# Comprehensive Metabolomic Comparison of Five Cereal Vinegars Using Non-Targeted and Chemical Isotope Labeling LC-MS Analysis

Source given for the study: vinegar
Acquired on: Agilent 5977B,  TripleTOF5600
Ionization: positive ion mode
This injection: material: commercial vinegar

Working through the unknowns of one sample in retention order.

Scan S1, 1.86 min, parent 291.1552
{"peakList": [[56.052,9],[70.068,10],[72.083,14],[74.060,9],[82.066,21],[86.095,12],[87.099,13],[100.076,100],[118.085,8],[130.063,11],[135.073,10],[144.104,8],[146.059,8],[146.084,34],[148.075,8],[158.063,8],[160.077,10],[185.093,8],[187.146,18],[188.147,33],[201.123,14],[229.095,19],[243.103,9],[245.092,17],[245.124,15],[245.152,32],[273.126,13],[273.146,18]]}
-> Losses from the precursor: H2O to 273.146, CH2O2 to 245.152. Fragments with one fitting formula: 82.066 C5H8N+, 74.060 C3H8NO+. Candidate ion formulas, none certain: C13H27N2OS2+ (score 0.16, explains 45%). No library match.

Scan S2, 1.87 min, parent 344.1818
{"peakList": [[55.059,7],[56.054,5],[70.067,100],[72.084,24],[84.047,5],[84.081,33,"C5H10N+"],[86.097,14,"C5H12N+"],[98.097,13,"C6H12N+"],[102.054,5],[116.071,41,"C5H10NO2+"],[130.086,98,"C6H12NO2+"],[166.082,6,"C4H12N3O4+"],[173.092,10,"C7H13N2O3+"],[174.092,7,"C11H12NO+"],[183.150,59,"C10H19N2O+"],[187.112,5,"C13H15O+"],[194.078,10,"C5H12N3O5+"],[197.161,5],[201.123,38,"C9H17N2O3+"],[211.146,14,"C11H19N2O2+"],[212.089,27,"C5H14N3O6+"],[227.099,11],[229.118,29,"C10H17N2O4+"],[247.130,18,"C10H19N2O5+ (loss of C5H7NO)"],[312.116,5],[326.134,9],[326.180,6],[327.096,7]]}
-> Tentative composition C15H26N3O6+. (p = 0.64).
Candidates for C15H25N3O6 [M+H]+, with the chance of each: Pro-Ile-Asp, CCC(C)C(NC(=O)C1CCCN1)C(=O)NC(CC(=O)O)C(=O)O (0.38); Glu-Val-Pro, CC(C)C(NC(=O)C(N)CCC(=O)O)C(=O)N1CCCC1C(=O)O (0.06); not listed (0.56)

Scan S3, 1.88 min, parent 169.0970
{"peakList": [[68.051,6],[70.066,100,"C4H8N+ (loss of C4H5NO2)"],[72.045,19,"C3H6NO+ (loss of C5H7NO)"],[96.078,8],[98.059,20],[169.094,28]]}
-> Tentative composition C8H13N2O2+. This spectrum alone may not be enough to confirm it. (p = 0.58).
Candidates for C8H12N2O2 [M+H]+, with the chance of each: Cyclo(-Ala-Pro), CC1N=C(O)C2CCCN2C1=O (0.19); CN1CC(=O)N2CCCC2C1=O (0.03); not listed (0.78)

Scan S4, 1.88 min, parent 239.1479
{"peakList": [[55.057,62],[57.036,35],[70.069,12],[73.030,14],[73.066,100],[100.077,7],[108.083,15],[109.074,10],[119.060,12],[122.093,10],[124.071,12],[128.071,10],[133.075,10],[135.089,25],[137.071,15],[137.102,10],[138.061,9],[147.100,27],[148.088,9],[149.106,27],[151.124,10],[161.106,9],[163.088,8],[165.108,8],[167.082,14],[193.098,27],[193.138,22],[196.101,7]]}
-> Formula: undetermined. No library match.

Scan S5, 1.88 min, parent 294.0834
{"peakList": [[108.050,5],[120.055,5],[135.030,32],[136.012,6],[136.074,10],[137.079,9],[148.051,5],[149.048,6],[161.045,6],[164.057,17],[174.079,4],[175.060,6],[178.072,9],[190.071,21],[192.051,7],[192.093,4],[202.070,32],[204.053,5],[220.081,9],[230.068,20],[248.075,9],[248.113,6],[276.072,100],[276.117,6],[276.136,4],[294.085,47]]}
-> Losses from the precursor: CH2O2 + H2O to 230.068. Formula: undetermined. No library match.

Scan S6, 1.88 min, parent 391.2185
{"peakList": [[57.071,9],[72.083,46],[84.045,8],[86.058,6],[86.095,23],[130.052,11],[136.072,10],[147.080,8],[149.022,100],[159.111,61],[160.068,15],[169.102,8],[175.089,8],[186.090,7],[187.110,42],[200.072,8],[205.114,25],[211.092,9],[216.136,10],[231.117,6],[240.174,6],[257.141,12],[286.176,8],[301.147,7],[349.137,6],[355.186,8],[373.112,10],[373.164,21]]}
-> Tentative composition C16H31N4O7+.

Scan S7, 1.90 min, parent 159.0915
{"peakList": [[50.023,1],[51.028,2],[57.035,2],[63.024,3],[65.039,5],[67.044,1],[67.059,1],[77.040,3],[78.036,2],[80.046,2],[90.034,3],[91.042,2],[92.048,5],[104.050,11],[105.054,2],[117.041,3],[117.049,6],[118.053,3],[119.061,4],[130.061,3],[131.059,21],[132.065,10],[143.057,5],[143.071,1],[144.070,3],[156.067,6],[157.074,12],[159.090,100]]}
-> Fragments with one fitting formula: 104.050 C7H6N+, 90.034 C6H4N+, 77.040 C6H5+, 65.039 C5H5+, 63.024 C5H3+. Formula: undetermined. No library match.

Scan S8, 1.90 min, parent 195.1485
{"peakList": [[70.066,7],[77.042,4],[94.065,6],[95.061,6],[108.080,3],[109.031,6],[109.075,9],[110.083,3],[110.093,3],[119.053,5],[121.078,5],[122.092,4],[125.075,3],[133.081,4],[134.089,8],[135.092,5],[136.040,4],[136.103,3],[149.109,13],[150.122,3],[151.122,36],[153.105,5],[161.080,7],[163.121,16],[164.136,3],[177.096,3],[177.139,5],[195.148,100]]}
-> Losses from the precursor: H2O to 177.139. Fragments with one fitting formula: 108.080 C7H10N+, 95.061 C5H7N2+, 94.065 C6H8N+, 70.066 C4H8N+. Formula: undetermined. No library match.

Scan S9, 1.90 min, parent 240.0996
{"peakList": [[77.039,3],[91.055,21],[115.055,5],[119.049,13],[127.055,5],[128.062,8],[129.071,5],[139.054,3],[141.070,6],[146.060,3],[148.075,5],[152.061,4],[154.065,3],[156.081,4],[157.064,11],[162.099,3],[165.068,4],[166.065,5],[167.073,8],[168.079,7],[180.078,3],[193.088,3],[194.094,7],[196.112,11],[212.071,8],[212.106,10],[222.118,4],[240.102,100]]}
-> Losses from the precursor: CO to 212.106, CH2O2 to 194.094, C2H4O2 to 180.078, C2H5NO2 to 165.068. Fragments with one fitting formula: 156.081 C11H10N+, 141.070 C11H9+, 129.071 C10H9+, 127.055 C10H7+, 115.055 C9H7+, 91.055 C7H7+, 77.039 C6H5+. Candidate ion formulas, none certain: C8H19NO5P+ (score 0.19, explains 68%). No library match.

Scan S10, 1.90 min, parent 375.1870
{"peakList": [[72.083,29],[84.047,15],[86.097,100,"C5H12N+"],[127.049,17],[128.069,23],[130.050,24,"C5H8NO3+"],[141.099,23],[143.117,39,"C7H15N2O+"],[148.060,25,"C5H10NO4+"],[155.117,33,"C8H15N2O+"],[157.132,26],[166.085,14,"C7H10N4O+•"],[177.100,29],[182.080,14],[185.168,25],[200.137,96],[205.085,26],[205.121,15,"C11H15N3O+•"],[213.117,17],[213.129,14],[228.134,27,"C10H18N3O3+"],[237.074,14],[243.131,15,"C6H19N4O6+"],[252.978,17],[261.142,23],[282.151,17],[357.150,26],[357.177,19,"C15H25N4O6+ (loss of H2O)"]]}
-> Tentative composition C15H27N4O7+. (p = 0.57)

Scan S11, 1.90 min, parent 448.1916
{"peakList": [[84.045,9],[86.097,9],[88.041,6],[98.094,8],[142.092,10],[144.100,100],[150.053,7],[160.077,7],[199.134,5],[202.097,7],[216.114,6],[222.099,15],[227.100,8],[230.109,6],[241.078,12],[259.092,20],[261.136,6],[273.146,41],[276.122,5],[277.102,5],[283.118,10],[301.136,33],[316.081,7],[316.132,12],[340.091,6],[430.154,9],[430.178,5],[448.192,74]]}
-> Fragments with one fitting formula: 86.097 C5H12N+, 84.045 C4H6NO+. Formula: undetermined. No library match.

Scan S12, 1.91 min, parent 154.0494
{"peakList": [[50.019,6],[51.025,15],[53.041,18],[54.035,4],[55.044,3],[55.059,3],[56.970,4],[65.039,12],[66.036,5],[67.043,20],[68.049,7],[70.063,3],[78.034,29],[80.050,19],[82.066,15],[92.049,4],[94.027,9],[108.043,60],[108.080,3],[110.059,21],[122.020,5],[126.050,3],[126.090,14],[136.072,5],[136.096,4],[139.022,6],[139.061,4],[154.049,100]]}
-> Losses from the precursor: C2H2O3 to 80.050. Fragments with one fitting formula: 82.066 C5H8N+, 80.050 C5H6N+, 78.034 C5H4N+, 65.039 C5H5+. Formula: undetermined. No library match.

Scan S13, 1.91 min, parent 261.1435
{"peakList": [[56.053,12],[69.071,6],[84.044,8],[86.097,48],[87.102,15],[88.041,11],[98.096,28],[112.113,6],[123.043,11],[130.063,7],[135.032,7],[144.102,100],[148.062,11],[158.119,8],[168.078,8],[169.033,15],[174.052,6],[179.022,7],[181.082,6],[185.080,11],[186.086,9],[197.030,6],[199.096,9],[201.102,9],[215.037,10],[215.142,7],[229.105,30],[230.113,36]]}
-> Fragments with one fitting formula: 112.113 C7H14N+, 98.096 C6H12N+, 86.097 C5H12N+. Formula: undetermined. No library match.

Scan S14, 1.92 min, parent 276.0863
{"peakList": [[60.046,7],[81.033,22,"C5H5O+"],[86.096,18],[89.039,7,"C7H5+"],[117.036,6],[127.054,7,"C10H7+"],[128.061,8],[134.059,7,"C8H8NO+"],[135.042,65],[138.055,17,"C7H8NO2+"],[139.054,11,"C11H7+"],[141.070,10,"C11H9+"],[147.043,22,"C9H7O2+"],[162.054,100],[164.070,11,"C9H10NO2+"],[166.064,7],[173.061,14],[173.128,31],[184.076,9,"C12H10NO+ (loss of C2H4O4)"],[185.058,7],[190.050,13,"C10H8NO3+ (loss of C4H6O2)"],[212.068,24,"C10H12O5+•"],[213.053,27,"C13H9O3+ (loss of CH5NO2)"],[214.086,21,"C13H12NO2+ (loss of CH2O3)"],[230.082,25,"C13H12NO3+ (loss of CH2O2)"],[241.048,19,"C14H9O4+ (loss of H2O + NH3)"],[258.076,19,"C14H12NO4+ (loss of H2O)"],[259.056,9]]}
-> C14H14NO5+; most likely C14H13NO5 as [M+H]+. No structure assigned. (p = 0.91)

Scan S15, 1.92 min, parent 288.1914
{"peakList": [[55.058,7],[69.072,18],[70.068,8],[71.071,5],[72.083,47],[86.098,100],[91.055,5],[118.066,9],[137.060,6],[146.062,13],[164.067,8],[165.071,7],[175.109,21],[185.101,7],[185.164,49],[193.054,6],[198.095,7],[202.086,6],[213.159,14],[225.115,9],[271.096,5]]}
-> Losses from the precursor: C2H5NO2 to 213.159. Formula: undetermined. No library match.

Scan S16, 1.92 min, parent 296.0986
{"peakList": [[103.056,6],[110.036,6,"C4H4N3O+"],[120.082,19],[121.084,23],[135.031,18,"C5H3N4O+"],[148.051,5,"C7H6N3O+"],[149.078,4],[164.057,5,"C6H6N5O+"],[175.061,24],[178.073,7,"C7H8N5O+"],[190.072,20],[192.088,100],[204.088,9],[208.081,4],[232.084,5,"C10H10N5O2+ (loss of CH2O2 + H2O)"],[236.074,4],[250.090,15],[279.173,5],[296.099,13,"precursor"]]}
-> C11H14N5O5+; most likely C11H13N5O5 as [M+H]+. No structure assigned. (p = 0.89)

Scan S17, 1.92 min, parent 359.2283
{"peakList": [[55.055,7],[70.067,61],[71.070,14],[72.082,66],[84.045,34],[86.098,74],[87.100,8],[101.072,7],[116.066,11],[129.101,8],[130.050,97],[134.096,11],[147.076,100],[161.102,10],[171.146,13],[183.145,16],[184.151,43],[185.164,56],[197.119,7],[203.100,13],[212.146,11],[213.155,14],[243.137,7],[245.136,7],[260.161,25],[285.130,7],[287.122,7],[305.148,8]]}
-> Tentative composition C16H31N4O5+. This spectrum alone may not be enough to confirm it.

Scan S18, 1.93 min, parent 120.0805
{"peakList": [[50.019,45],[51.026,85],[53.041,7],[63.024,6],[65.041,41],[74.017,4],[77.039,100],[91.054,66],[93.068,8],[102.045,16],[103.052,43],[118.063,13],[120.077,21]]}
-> Tentative composition C8H10N+. Possibly formed in the source.

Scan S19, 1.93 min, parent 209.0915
{"peakList": [[56.053,5],[70.067,100],[80.050,6,"C5H6N+"],[82.066,5,"C5H8N+"],[84.045,40,"C4H6NO+"],[98.059,5,"C5H8NO+"],[108.083,5],[109.076,4,"C6H9N2+"],[120.082,4,"C8H10N+ (loss of C2H3NO3)"],[121.073,7],[123.090,8],[125.072,31,"C6H9N2O+ (loss of C4H4O2)"],[135.092,13,"C8H11N2+ (loss of C2H2O3)"],[148.101,4],[149.106,12],[150.116,4],[153.102,8,"C8H13N2O+ (loss of C2O2)"],[163.089,5],[163.120,7],[168.103,7],[181.097,62,"C9H13N2O2+ (loss of CO)"],[191.113,5]]}
-> Ion formula C10H13N2O3+; adduct and structure open. Class: Carboxylic acids and derivatives. (p = 0.99).
Candidates, with the chance of each: Cyclo(Pro-Glu), O=C(O)CCC1NC(=O)C2CCCN2C1=O as [M+H-H2O]+ (0.22); 1,7-diazatricyclo[7.3.0.03,7]dodecane-2,6,8-trione, O=C1C2CCC(=O)N2C(=O)C2CCCN12 as [M+H]+ (0.04); CC1NC(C(=O)N2CCCC2C(=O)O)=CO1 as [M+H-H2O]+ (0.04); not listed (0.70)
